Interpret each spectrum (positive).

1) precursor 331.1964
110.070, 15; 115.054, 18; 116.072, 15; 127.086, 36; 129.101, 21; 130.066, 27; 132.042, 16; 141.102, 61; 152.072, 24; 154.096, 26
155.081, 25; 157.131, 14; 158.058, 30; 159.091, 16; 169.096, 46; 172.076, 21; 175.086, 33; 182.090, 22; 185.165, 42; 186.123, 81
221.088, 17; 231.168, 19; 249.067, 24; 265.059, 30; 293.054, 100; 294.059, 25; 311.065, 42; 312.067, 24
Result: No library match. No formula scored well. Low-mass fragments fit 116.072 C5H10NO2+. RT 50 s.

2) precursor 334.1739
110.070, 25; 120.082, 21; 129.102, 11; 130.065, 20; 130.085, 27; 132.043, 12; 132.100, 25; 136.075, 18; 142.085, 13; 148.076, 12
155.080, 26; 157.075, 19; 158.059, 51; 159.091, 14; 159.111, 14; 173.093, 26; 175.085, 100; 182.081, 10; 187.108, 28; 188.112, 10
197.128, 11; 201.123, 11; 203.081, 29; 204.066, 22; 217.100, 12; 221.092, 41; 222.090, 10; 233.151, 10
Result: Best ion formula, uncertain: C15H25N3NaO4+. This ion alone may not settle the call. RT 57 s.
Annotated peaks: m/z 182.081 C9H12NO3+ (loss of C6H13N2NaO); m/z 159.111 C7H15N2O2+ (loss of C8H10NNaO2); m/z 158.059 C10H8NO+ (loss of C5H17N2NaO3); m/z 157.075 C10H9N2+ (loss of C5H16NNaO4); m/z 148.076 C9H10NO+ (loss of C6H15N2NaO3); m/z 142.085 C7H12NO2+ (loss of C8H13N2NaO2); m/z 136.075 C8H10NO+ (loss of C7H15N2NaO3); m/z 132.100 C6H14NO2+; m/z 130.085 C6H12NO2+; m/z 130.065 C9H8N+; m/z 129.102 C6H13N2O+; m/z 120.082 C8H10N+

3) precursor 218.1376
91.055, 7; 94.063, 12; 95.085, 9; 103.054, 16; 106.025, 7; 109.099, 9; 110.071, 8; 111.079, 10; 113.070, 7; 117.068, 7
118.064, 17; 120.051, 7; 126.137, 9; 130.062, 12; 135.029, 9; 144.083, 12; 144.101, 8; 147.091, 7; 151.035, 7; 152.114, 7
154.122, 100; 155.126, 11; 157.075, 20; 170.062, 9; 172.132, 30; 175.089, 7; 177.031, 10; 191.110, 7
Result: Best ion formula, uncertain: C10H20NO4+. RT 69 s.
Annotated peaks: m/z 172.132 C9H18NO2+ (loss of CH2O2); m/z 154.122 C9H16NO+ (loss of CH2O2 + H2O); m/z 144.101 C7H14NO2+ (loss of C3H6O2); m/z 118.064 C8H8N+ (loss of C2H12O4); m/z 117.068 C9H9+ (loss of CH11NO4); m/z 111.079 C7H11O+ (loss of C3H9NO3); m/z 103.054 C8H7+ (loss of C2H13NO4); m/z 95.085 C7H11+ (loss of C3H9NO4); m/z 94.063 C6H8N+ (loss of C4H12O4); m/z 91.055 C7H7+ (loss of C3H13NO4)

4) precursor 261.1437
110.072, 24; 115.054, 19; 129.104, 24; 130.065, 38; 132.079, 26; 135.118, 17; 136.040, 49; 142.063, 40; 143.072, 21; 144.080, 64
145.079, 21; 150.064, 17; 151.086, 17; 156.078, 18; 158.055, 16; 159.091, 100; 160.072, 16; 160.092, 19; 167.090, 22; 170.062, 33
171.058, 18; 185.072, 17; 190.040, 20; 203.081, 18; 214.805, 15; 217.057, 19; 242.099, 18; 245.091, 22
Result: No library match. No formula scored well. Low-mass fragments fit 135.118 C10H15+. RT 73 s.

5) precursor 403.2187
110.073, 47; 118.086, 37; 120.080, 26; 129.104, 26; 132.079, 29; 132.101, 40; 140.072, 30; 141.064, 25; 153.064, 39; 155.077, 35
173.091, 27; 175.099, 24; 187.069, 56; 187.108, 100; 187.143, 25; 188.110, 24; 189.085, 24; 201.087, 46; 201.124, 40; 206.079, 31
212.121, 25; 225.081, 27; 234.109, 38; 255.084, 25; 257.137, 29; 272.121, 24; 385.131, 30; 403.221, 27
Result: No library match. No formula scored well. Low-mass fragments fit 140.072 C7H10NO2+, 118.086 C5H12NO2+. RT 74 s.

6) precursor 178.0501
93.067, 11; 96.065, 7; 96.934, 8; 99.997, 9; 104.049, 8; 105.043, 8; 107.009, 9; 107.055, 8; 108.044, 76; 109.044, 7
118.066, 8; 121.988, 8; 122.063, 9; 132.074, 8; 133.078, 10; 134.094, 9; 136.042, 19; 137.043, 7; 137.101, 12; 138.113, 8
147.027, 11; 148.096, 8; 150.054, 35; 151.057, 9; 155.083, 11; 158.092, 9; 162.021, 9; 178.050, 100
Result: C9H8NO3+; most likely C9H7NO3 as [M+H]+. No structure assigned. RT 88 s.

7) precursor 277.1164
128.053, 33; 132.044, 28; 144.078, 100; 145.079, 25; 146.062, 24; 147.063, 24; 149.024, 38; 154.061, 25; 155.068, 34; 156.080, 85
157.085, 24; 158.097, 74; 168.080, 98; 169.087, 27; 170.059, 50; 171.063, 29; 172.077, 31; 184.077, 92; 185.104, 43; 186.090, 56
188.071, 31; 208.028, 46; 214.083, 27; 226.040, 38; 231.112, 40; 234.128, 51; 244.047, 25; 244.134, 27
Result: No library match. Ranked ion formulas (unconfirmed): C14H17N2O4+ (82% of fragment height). If right, neutral C14H16N2O4, [M+H]+. Assuming C14H17N2O4+: peaks explained: 231.112 C13H15N2O2+, 214.083 C13H12NO2+, 188.071 C11H10NO2+, 186.090 C12H12NO+, 184.077 C12H10NO+, 172.077 C11H10NO+, 171.063 C8H11O4+, 170.059 C11H8NO+, 169.087 C9H13O3+, 168.080 C12H10N+, 158.097 C11H12N+, 156.080 C11H10N+, 155.068 C8H11O3+, 149.024 C8H5O3+, 147.063 C6H11O4+, 132.044 C8H6NO+. Losses from the precursor: CH2O2 to 231.112. RT 101 s.

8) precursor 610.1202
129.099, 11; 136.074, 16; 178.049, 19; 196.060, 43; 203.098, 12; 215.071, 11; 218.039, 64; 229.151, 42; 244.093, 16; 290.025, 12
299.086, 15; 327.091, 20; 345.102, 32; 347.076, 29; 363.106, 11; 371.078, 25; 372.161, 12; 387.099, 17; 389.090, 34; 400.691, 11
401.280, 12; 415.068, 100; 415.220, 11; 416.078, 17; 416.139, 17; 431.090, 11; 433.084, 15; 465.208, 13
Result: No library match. Ranked ion formulas (unconfirmed): C26H28NO14S+ (93% of fragment height). RT 109 s.

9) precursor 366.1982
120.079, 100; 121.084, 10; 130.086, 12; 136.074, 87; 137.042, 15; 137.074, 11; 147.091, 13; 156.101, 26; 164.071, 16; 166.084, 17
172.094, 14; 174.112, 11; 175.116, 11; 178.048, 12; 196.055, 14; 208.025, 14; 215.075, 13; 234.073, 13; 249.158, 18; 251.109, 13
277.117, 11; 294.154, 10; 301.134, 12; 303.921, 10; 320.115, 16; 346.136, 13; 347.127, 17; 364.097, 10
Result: Best ion formula, uncertain: C18H28N3O5+. The call may need more than this one scan. RT 110 s.
Chance of each structure for C18H27N3O5 [M+H]+: Ser-Phe-Leu, CC(C)CC(NC(=O)C(Cc1ccccc1)NC(=O)C(N)CO)C(=O)O 12%; Ser-Phe-Ile, CCC(C)C(NC(=O)C(Cc1ccccc1)NC(=O)C(N)CO)C(=O)O 8%; not listed 80%
Annotated peaks: m/z 277.117 C14H17N2O4+ (loss of C4H11NO); m/z 251.109 C17H15O2+ (loss of CH13N3O3); m/z 249.158 C14H21N2O2+ (loss of C4H7NO3); m/z 234.073 C12H12NO4+ (loss of C6H16N2O); m/z 208.025 C9H6NO5+ (loss of C9H22N2); m/z 178.048 C9H8NO3+ (loss of C9H20N2O2); m/z 174.112 C8H16NO3+ (loss of C10H12N2O2); m/z 166.084 C9H12NO2+; m/z 164.071 C9H10NO2+; m/z 156.101 C8H14NO2+; m/z 147.091 C9H11N2+; m/z 136.074 C8H10NO+; m/z 130.086 C6H12NO2+; m/z 120.079 C8H10N+

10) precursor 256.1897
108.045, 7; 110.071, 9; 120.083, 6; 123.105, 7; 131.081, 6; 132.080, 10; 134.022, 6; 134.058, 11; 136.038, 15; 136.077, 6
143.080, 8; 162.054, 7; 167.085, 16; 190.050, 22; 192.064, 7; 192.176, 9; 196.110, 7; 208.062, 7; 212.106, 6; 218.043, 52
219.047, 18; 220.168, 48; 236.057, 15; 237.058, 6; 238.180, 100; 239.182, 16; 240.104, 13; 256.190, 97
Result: Best ion formula, uncertain: C14H26NO3+. RT 155 s.

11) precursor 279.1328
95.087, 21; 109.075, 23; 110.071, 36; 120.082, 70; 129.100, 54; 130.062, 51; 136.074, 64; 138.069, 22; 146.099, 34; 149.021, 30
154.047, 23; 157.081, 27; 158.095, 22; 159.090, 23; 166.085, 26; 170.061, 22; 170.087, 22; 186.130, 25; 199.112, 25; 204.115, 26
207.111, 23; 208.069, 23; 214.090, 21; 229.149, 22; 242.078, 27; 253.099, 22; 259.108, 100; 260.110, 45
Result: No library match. Ranked ion formulas (unconfirmed): C14H19N2O4+ (69% of fragment height). Low-mass fragments fit 95.087 C7H11+. RT 170 s.

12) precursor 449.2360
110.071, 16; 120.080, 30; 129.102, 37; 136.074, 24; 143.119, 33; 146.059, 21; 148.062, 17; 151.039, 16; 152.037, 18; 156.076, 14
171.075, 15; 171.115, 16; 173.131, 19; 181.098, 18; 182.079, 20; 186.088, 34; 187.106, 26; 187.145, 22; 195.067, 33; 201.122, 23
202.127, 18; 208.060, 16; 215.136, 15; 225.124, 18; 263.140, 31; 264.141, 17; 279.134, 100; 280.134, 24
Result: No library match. No formula scored well. Low-mass fragments fit 143.119 C7H15N2O+. RT 172 s.

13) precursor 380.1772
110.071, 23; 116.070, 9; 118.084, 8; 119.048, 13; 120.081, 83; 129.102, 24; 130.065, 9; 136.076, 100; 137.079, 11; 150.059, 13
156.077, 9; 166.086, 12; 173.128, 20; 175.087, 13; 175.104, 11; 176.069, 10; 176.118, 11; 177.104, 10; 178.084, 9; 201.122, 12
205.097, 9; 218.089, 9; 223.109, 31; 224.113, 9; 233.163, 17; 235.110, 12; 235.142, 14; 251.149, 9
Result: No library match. No formula scored well. Low-mass fragments fit 118.084 C5H12NO2+, 116.070 C5H10NO2+. RT 173 s.

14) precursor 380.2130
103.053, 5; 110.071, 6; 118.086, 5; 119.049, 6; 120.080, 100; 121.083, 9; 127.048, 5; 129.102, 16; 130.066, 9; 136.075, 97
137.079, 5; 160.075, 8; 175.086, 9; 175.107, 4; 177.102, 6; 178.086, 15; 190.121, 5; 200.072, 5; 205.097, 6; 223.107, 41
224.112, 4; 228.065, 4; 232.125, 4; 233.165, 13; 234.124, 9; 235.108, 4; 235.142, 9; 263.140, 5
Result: C19H30N3O5+; most likely C19H29N3O5 as [M+H]+. No structure assigned. RT 176 s.
Annotated peaks: m/z 263.140 C14H19N2O3+ (loss of C5H11NO2); m/z 235.142 C13H19N2O2+ (loss of C6H11NO3); m/z 234.124 C12H16N3O2+ (loss of C7H14O3); m/z 233.165 C14H21N2O+ (loss of C5H9NO4); m/z 223.107 C11H15N2O3+ (loss of C8H15NO2); m/z 205.097 C11H13N2O2+ (loss of C8H17NO3); m/z 200.072 C12H10NO2+ (loss of C7H20N2O3); m/z 190.121 C12H16NO+ (loss of C7H14N2O4); m/z 178.086 C10H12NO2+; m/z 177.102 C10H13N2O+; m/z 175.086 C10H11N2O+; m/z 160.075 C10H10NO+; m/z 136.075 C8H10NO+; m/z 130.066 C9H8N+; m/z 129.102 C6H13N2O+; m/z 127.048 C5H7N2O2+; m/z 120.080 C8H10N+; m/z 119.049 C8H7O+; m/z 118.086 C5H12NO2+; m/z 110.071 C5H8N3+; m/z 103.053 C8H7+

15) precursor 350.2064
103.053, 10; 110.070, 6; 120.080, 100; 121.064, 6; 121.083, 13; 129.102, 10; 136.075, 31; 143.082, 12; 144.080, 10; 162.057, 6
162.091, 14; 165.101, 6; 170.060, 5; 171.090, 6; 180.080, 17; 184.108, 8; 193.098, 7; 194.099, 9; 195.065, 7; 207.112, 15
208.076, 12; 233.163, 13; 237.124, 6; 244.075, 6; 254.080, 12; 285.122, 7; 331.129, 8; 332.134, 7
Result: C18H28N3O4+; most likely C18H27N3O4 as [M+H]+. No structure assigned. This scan alone may not settle the call. RT 176 s.
Chance of each structure for C18H27N3O4 [M+H]+: Phe-Leu-Ala, CC(C)CC(NC(=O)C(N)Cc1ccccc1)C(=O)NC(C)C(=O)O 11%; Phe-Ala-Ile, CCC(C)C(NC(=O)C(C)NC(=O)C(N)Cc1ccccc1)C(=O)O 6%; Phe-Ile-Ala, CCC(C)C(NC(=O)C(N)Cc1ccccc1)C(=O)NC(C)C(=O)O 5%; not listed 78%
Annotated peaks: m/z 233.163 C14H21N2O+ (loss of C4H7NO3); m/z 207.112 C11H15N2O2+ (loss of C7H13NO2); m/z 195.065 C10H11O4+ (loss of C8H17N3); m/z 193.098 C10H13N2O2+ (loss of C8H15NO2); m/z 184.108 C8H14N3O2+ (loss of C10H14O2); m/z 180.080 C13H10N+ (loss of C5H18N2O4); m/z 171.090 C11H11N2+ (loss of C7H17NO4); m/z 170.060 C11H8NO+ (loss of C7H20N2O3); m/z 165.101 C9H13N2O+ (loss of C9H15NO3); m/z 162.091 C10H12NO+ (loss of C8H16N2O3); m/z 144.080 C10H10N+; m/z 143.082 C6H11N2O2+; m/z 136.075 C8H10NO+; m/z 129.102 C6H13N2O+; m/z 121.064 C8H9O+; m/z 120.080 C8H10N+; m/z 110.070 C5H8N3+; m/z 103.053 C8H7+

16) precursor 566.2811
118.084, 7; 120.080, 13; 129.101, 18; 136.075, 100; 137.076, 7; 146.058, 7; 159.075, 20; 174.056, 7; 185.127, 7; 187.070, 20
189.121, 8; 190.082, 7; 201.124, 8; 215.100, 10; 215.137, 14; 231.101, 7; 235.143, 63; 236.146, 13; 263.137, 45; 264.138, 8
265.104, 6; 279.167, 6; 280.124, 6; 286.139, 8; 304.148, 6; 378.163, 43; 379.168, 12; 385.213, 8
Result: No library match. No formula scored well. Low-mass fragments fit 118.084 C5H12NO2+. RT 178 s.

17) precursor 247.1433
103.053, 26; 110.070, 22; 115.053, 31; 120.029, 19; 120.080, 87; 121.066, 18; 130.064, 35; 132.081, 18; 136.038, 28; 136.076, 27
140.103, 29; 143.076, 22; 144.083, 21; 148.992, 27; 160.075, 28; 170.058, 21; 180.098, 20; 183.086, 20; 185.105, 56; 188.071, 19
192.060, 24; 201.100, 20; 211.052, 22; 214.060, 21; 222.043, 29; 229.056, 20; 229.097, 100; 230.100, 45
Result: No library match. No formula scored well. Losses from the precursor: C2H6O to 201.100, C3H9N to 188.071. RT 182 s.

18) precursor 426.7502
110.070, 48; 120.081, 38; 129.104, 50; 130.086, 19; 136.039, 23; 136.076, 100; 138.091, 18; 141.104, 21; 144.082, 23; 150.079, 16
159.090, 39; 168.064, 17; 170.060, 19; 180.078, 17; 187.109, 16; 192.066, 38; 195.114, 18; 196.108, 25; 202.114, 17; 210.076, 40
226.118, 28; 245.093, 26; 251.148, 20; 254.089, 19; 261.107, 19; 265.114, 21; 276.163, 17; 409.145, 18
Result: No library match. No formula scored well. Low-mass fragments fit 129.104 C6H13N2O+. RT 183 s.

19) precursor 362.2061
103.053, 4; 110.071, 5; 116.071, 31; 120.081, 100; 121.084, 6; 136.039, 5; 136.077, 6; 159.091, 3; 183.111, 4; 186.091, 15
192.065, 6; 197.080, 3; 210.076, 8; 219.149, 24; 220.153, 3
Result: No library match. Ranked ion formulas (unconfirmed): C19H28N3O4+ (97% of fragment height). Low-mass fragments fit 116.071 C5H10NO2+. RT 183 s.

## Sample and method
The study covers: Homo sapiens, Rattus norvegicus
Instrument: maXis
Preparation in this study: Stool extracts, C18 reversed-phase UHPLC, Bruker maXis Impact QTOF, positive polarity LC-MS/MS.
Sample: material: stool; method: C18 RP-UHPLC, positive mode, Bruker maXis Impact
Study: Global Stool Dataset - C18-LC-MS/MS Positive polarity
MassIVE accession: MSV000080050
